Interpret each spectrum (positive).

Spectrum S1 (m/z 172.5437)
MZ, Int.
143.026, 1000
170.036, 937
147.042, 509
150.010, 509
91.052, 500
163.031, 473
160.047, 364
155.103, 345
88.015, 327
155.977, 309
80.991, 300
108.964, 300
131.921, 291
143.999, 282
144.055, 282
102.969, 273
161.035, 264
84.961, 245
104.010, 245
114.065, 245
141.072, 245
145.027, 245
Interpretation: No annotation. Observed at 1.7 min.

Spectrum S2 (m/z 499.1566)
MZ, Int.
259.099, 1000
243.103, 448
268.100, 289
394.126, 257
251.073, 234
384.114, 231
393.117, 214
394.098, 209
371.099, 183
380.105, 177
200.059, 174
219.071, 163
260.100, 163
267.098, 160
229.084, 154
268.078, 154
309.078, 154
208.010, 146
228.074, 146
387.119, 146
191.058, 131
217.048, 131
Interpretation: Tentative formulas, best first: C22H31N2O7S2+ 0.12. Observed at 5.2 min.

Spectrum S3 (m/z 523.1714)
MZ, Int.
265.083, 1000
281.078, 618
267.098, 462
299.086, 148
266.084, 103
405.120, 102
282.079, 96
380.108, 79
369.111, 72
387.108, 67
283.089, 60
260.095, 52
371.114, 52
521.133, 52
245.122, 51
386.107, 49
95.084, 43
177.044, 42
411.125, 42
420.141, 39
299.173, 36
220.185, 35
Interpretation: Tentative formulas, best first: C27H27N2O9+ 0.13. Observed at 4.4 min.

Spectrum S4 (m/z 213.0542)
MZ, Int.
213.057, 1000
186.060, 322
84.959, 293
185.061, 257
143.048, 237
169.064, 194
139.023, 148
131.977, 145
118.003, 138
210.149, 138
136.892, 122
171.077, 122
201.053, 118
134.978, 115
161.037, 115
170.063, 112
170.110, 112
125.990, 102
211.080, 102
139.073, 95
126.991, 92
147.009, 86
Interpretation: Neutral losses: CO to 185.061, CO2 to 169.064. Observed at 0.7 min.

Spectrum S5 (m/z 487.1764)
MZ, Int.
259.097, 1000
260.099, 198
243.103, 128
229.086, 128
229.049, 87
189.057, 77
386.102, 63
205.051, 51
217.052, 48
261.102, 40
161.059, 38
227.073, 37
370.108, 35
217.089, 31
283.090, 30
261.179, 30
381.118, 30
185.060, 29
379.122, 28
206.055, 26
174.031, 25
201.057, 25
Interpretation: Tentative composition C29H27O7+. This spectrum alone may not be enough to confirm it. Confidence 0.55. Observed at 4.0 min.
Annotated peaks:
- m/z 205.051 C11H9O4+
- m/z 229.049 C13H9O4+
- m/z 229.086 C14H13O3+
- m/z 243.103 C15H15O3+
- m/z 259.097 C15H15O4+

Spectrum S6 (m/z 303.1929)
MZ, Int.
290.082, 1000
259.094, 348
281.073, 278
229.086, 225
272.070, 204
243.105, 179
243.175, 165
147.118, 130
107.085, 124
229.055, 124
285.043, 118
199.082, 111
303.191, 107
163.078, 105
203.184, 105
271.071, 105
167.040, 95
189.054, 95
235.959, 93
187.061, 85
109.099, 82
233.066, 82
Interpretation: Small ions: 147.118 C11H15+, 107.085 C8H11+. Observed at 1.1 min.

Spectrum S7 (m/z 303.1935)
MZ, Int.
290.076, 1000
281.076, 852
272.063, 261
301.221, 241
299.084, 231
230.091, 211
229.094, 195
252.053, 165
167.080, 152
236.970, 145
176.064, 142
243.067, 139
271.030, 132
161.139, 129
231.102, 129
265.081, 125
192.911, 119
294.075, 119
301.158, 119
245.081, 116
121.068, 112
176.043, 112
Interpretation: No annotation. Observed at 3.1 min.

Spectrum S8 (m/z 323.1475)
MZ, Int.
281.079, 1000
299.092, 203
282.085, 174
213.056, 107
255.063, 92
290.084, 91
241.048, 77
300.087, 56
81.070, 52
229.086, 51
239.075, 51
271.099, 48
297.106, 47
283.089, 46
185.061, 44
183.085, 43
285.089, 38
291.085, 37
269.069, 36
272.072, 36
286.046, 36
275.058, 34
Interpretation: Tentative composition C15H24NaO6+. This spectrum alone may not be enough to confirm it. Much of the strong signal is not assigned to this ion. Observed at 2.6 min.

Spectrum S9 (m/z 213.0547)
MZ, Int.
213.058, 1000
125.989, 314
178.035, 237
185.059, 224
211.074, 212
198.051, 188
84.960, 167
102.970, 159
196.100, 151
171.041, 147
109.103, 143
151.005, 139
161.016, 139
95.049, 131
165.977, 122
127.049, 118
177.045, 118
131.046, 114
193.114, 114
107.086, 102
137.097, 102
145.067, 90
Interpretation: Neutral losses: CO to 185.059. Observed at 2.9 min.

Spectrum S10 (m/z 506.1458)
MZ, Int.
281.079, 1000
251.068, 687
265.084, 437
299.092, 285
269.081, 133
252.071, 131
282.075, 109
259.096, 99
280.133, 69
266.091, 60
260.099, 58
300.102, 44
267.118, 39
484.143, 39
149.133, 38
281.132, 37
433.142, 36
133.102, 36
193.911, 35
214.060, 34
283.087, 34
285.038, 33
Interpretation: Tentative formulas, best first: C22H29NNaO9S+ 0.15. Observed at 6.9 min.

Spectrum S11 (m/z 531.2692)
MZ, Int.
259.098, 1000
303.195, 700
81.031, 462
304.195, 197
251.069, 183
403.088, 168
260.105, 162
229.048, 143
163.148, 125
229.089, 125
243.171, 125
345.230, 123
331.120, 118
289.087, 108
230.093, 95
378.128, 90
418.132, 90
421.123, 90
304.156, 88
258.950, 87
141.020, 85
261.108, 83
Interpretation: Tentative composition C31H40NaO6+. This scan alone may not settle the call. Confidence 0.79. Observed at 0.7 min.
Annotated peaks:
- m/z 81.031 C3H6NaO+
- m/z 163.148 C12H19+
- m/z 229.048 C11H10NaO4+
- m/z 260.105 C15H16O4+•
- m/z 289.087 C19H13O3+
- m/z 303.195 C19H27O3+
- m/z 331.120 C18H19O6+

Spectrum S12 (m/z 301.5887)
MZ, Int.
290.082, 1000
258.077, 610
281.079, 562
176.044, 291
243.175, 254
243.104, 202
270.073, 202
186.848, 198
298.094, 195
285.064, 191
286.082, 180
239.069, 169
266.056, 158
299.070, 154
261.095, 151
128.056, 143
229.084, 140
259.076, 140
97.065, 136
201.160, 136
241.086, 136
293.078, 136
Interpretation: Small ions: 97.065 C6H9O+. Observed at 5.1 min.

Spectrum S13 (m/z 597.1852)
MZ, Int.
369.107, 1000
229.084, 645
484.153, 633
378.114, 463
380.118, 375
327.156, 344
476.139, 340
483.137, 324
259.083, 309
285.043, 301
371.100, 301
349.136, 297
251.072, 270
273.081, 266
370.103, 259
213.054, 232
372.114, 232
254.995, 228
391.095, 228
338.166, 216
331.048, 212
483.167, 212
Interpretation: Neutral losses: C12H20O10 to 273.081. Observed at 5.2 min.

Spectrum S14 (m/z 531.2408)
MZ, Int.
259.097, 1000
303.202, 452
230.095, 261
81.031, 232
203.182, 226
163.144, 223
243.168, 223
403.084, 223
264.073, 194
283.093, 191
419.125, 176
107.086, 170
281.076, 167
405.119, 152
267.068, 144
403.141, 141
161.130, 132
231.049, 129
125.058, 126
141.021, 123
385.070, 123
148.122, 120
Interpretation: Small ions: 163.144 C7H19N2O2+, 107.086 C8H11+. Observed at 2.4 min.

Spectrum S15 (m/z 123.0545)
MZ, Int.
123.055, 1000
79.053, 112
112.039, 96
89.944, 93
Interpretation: Tentative composition C6H7N2O+. This scan alone may not settle the call. Observed at 5.7 min.

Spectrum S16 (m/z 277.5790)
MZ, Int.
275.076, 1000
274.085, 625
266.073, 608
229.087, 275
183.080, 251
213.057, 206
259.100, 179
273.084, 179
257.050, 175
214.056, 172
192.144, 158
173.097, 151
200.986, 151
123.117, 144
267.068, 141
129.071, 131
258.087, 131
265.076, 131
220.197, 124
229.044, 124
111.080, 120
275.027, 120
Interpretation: Unknown. Observed at 2.8 min.

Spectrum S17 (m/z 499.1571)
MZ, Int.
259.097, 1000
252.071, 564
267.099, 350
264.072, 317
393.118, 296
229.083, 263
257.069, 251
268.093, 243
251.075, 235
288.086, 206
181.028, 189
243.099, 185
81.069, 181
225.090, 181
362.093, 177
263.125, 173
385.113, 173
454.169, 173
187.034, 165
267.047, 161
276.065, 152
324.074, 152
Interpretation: Tentative composition C24H28NaO10+. Confidence 0.72. Observed at 7.1 min.
Annotated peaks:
- m/z 81.069 C6H9+
- m/z 225.090 C15H13O2+
- m/z 229.083 C12H14NaO3+
- m/z 243.099 C13H16NaO3+
- m/z 251.075 C7H16NaO8+
- m/z 259.097 C15H15O4+
- m/z 263.125 C13H20NaO4+
- m/z 267.047 C10H12NaO7+
- m/z 267.099 C15H16NaO3+
- m/z 288.086 C12H16O8+•

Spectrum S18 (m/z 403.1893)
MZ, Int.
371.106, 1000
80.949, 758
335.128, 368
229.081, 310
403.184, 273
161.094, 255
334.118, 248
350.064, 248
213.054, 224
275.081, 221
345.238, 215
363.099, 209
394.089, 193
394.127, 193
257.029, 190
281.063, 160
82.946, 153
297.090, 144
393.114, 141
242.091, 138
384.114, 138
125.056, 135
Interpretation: Neutral losses: C5H8 to 335.128. Observed at 3.4 min.

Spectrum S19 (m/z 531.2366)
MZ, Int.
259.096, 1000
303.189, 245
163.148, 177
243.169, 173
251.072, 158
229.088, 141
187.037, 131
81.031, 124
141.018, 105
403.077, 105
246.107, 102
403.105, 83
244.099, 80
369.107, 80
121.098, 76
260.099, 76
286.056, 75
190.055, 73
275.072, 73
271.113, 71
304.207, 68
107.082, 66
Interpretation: Small ions: 163.148 C12H19+. Observed at 1.3 min.

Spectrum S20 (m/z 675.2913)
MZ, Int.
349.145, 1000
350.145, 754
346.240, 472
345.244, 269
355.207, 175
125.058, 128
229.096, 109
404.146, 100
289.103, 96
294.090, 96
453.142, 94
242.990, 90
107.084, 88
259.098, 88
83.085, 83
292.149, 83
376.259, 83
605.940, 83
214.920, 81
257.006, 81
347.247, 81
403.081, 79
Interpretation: Tentative composition C40H44NaO8+. This ion alone may not settle the call. Confidence 0.57. Observed at 5.1 min.
Annotated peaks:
- m/z 83.085 C6H11+
- m/z 257.006 C11H6NaO6+
- m/z 289.103 C23H13+
- m/z 345.244 C22H33O3+
- m/z 349.145 C22H21O4+
- m/z 355.207 C26H27O+

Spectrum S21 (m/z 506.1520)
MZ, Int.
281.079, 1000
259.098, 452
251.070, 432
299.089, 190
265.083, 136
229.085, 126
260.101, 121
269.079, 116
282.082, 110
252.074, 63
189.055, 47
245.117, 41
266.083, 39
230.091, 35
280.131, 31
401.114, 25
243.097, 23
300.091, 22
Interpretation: Unassigned. Observed at 1.4 min.

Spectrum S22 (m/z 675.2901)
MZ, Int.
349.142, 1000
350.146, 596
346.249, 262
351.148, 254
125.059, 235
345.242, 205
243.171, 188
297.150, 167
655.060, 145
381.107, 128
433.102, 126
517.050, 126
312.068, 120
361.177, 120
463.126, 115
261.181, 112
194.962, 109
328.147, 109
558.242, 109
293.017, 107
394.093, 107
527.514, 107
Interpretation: Tentative composition C40H44NaO8+. This ion alone may not settle the call. Observed at 5.9 min.

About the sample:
Mass spectrometer: maXis 4G
Method: maXis 4G LC-MS
Run type: blank
Data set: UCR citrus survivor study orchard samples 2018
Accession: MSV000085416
